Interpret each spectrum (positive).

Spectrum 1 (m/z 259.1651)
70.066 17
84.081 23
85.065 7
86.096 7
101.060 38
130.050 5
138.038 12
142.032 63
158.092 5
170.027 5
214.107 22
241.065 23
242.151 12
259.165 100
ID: Best ion formula, uncertain: C12H23N2O4+. This scan alone may not settle the call. Confidence 0.76. tR 36 s.

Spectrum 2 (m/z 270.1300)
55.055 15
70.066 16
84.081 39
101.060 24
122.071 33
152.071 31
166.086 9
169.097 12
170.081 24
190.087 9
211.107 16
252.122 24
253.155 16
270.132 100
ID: Best ion formula, uncertain: C11H21NNaO5+. This ion alone may not settle the call. Confidence 0.67. tR 24 s.

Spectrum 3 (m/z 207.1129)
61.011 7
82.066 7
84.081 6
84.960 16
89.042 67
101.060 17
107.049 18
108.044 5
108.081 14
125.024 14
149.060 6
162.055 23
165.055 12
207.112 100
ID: Best ion formula, uncertain: C11H15N2O2+. This spectrum alone may not be enough to confirm it. tR 37 s.

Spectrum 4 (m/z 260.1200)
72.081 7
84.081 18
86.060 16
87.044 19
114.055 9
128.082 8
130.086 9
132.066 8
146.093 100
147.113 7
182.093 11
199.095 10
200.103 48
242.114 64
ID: Low-mass fragments fit 146.093 C5H12N3O2+, 132.066 C5H10NO3+, 130.086 C6H12NO2+, 87.044 C4H7O2+, 86.060 C4H8NO+. tR 17 s.

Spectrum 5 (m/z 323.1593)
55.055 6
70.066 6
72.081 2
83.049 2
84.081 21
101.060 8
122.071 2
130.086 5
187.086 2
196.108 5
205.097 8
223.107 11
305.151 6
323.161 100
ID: Composition C16H23N2O5+; not identified further. Confidence 0.91. tR 29 s.
Structure candidates for C16H24N2O6 [M+H-H2O]+, most likely first: Miridesap, O=C(O)C1CCCN1C(=O)CCCCC(=O)N1CCCC1C(=O)O (30%); other (70%)

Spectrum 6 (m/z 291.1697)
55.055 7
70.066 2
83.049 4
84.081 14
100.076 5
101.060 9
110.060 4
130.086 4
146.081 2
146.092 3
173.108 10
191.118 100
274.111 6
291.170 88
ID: Best ion formula, uncertain: C16H23N2O3+. Confidence 0.65. tR 31 s.

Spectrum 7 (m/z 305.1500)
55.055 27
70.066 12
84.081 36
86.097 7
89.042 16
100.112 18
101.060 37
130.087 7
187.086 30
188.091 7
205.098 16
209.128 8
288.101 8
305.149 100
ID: Best ion formula, uncertain: C16H21N2O4+. Confidence 0.53. tR 34 s.

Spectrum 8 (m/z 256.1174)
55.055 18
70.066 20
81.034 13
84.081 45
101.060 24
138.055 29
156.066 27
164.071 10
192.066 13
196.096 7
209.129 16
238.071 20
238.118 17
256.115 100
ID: Tentative formulas, best first: C12H18NO5+ (score 0.81, explains 73%). The first would be C12H17NO5 as [M+H]+. Losses from the precursor: C2H4O2 to 196.096. Low-mass fragments fit 156.066 C7H10NO3+, 138.055 C7H8NO2+, 101.060 C5H9O2+, 84.081 C5H10N+, 70.066 C4H8N+. tR 32 s.

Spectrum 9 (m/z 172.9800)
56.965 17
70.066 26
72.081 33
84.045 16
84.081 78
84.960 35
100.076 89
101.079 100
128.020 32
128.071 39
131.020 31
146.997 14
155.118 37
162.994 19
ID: Likely inorganic or metal-containing ion. This scan alone may not settle the call. Confidence 0.78. tR 13 s.

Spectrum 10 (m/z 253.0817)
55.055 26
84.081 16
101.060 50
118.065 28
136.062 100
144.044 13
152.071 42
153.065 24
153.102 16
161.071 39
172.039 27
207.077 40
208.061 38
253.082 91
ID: Likely formula C11H12N2O5 ([M+H]+, ion C11H13N2O5+). Confidence 0.82. tR 24 s.
Structure candidates for C11H12N2O5 [M+H]+, most likely first: 2-[(2-aminobenzoyl)amino]butanedioic acid, Nc1ccccc1C(=O)NC(CC(=O)O)C(=O)O (10%); other (90%)

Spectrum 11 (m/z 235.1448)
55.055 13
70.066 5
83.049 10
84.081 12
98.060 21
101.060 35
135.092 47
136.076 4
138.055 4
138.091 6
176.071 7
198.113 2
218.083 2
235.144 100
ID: Best ion formula, uncertain: C13H19N2O2+. This spectrum alone may not be enough to confirm it. Confidence 0.77. tR 27 s.

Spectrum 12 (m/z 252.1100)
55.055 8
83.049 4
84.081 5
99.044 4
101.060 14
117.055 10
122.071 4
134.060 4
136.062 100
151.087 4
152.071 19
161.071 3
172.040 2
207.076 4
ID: [M+H]+ of C10H13N5O3; best candidate, uncertain: Deoxyadenosine, Nc1ncnc2c1ncn2C1CC(O)C(CO)O1. Confidence 0.51. tR 22 s.
Structure candidates for C10H13N5O3 [M+H]+, most likely first: Deoxyadenosine, Nc1ncnc2c1ncn2C1CC(O)C(CO)O1 (51%); 5'-deoxyadenosine, CC1OC(n2cnc3c(N)ncnc32)C(O)C1O (5%); other (44%)

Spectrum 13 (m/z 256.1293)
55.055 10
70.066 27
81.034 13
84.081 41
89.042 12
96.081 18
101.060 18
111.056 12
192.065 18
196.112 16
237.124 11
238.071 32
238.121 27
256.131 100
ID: Low-mass fragments fit 101.060 C5H9O2+, 96.081 C6H10N+, 84.081 C5H10N+, 81.034 C5H5O+, 70.066 C4H8N+. tR 28 s.

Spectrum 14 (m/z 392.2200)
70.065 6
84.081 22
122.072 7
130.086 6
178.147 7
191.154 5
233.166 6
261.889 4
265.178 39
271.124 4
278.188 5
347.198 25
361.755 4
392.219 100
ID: Low-mass fragments fit 122.072 C6H8N3+, 84.081 C5H10N+, 70.065 C4H8N+. tR 34 s.

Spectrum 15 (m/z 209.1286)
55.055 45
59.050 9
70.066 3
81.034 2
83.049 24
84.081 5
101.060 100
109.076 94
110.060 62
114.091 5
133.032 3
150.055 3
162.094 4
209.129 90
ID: Best ion formula, uncertain: C11H17N2O2+. Confidence 0.84. tR 22 s.

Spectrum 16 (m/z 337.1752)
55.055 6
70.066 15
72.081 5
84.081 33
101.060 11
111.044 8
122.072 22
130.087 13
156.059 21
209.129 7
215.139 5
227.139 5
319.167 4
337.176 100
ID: Best ion formula, uncertain: C17H25N2O5+. This ion alone may not settle the call. Confidence 0.55. tR 33 s.

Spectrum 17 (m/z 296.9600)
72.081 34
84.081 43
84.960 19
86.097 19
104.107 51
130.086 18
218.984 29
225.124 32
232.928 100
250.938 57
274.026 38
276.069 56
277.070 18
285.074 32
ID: Low-mass fragments fit 86.097 C5H12N+, 84.081 C5H10N+, 72.081 C4H10N+. tR 13 s.

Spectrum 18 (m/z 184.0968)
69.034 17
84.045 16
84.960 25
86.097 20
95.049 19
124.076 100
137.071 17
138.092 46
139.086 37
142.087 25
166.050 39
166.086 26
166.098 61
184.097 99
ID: Composition C9H14NO3+; not identified further. This scan alone may not settle the call. Confidence 0.98. tR 33 s.

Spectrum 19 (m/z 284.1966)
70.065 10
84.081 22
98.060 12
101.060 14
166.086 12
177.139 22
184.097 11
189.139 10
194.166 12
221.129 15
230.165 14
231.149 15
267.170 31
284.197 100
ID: Best ion formula, uncertain: C14H26N3O3+. This scan alone may not settle the call. Confidence 0.75. tR 31 s.

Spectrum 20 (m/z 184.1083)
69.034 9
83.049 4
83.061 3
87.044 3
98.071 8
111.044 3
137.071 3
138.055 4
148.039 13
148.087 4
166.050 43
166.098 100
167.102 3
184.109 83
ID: Likely formula C8H13N3O2 ([M+H]+, ion C8H14N3O2+). Confidence 0.76. tR 27 s.

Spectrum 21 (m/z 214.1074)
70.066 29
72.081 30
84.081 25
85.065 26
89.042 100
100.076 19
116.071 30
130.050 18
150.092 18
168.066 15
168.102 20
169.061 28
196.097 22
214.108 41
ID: Best ion formula, uncertain: C10H16NO4+. Confidence 0.59. tR 35 s.

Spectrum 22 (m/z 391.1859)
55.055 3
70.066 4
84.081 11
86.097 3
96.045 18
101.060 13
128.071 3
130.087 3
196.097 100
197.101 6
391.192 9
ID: Best ion formula, uncertain: C20H27N2O6+. Confidence 0.51. tR 23 s.

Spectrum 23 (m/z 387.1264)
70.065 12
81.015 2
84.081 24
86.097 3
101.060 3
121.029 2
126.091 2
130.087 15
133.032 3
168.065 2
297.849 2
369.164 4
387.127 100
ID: Low-mass fragments fit 130.087 C6H12NO2+, 101.060 C5H9O2+, 86.097 C5H12N+, 84.081 C5H10N+, 70.065 C4H8N+. tR 30 s.

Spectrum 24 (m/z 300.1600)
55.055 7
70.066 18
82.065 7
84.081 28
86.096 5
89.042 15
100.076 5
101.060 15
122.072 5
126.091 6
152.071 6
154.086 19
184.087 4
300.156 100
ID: Tentative formulas, best first: C18H22NO3+ (score 0.89, explains 70%); C13H27NNaO3S+ (score 0.10, explains 85%). The first would be C18H21NO3 as [M+H]+. Low-mass fragments fit 101.060 C5H9O2+, 84.081 C5H10N+, 82.065 C5H8N+, 70.066 C4H8N+, 55.055 C4H7+. tR 36 s.

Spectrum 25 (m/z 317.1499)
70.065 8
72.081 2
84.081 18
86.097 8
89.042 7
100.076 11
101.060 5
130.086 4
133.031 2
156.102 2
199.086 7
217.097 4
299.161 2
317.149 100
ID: Tentative formulas, best first: C17H21N2O4+ (score 0.45, explains 76%). Low-mass fragments fit 100.076 C5H10NO+, 86.097 C5H12N+, 84.081 C5H10N+, 72.081 C4H10N+, 70.065 C4H8N+. tR 29 s.

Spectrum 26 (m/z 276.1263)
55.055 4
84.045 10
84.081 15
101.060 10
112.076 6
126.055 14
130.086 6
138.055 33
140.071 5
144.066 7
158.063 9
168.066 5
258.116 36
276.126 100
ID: Best ion formula, uncertain: C12H22NO4S+. This scan alone may not settle the call. Confidence 0.71. tR 25 s.

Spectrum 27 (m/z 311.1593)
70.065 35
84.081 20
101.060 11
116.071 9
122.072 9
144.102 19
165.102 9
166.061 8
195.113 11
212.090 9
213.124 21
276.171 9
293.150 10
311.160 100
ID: Likely formula C15H22N2O5 ([M+H]+, ion C15H23N2O5+). Confidence 0.74. tR 29 s.
Structure candidates for C15H22N2O5 [M+H]+, most likely first: NCCCCC(NC(Cc1ccc(O)cc1)C(=O)O)C(=O)O (11%); other (89%)

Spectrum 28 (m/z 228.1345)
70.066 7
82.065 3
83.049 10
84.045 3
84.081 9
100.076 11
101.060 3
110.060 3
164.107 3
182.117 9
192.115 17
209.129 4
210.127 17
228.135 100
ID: Composition C10H18N3O3+; not identified further. This ion alone may not settle the call. Confidence 0.92. tR 30 s.

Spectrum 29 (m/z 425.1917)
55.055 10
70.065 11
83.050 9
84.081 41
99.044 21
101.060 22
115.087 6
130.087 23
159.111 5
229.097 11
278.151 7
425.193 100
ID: Tentative formulas, best first: C20H29N2O8+ (score 0.59, explains 95%); C19H26N6NaO4+ (score 0.40, explains 100%). The first would be C20H28N2O8 as [M+H]+. Low-mass fragments fit 130.087 C6H12NO2+, 101.060 C5H9O2+, 99.044 C5H7O2+, 84.081 C5H10N+, 70.065 C4H8N+. tR 31 s.

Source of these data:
Organism or sample type: Rattus norvegicus
Mass spectrometer: Q Exactive
Preparation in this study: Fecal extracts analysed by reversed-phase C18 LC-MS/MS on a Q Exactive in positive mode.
Material: feces
Treatment: prebiotic diet
Data set: ONR Primary - Rat - fecal
MassIVE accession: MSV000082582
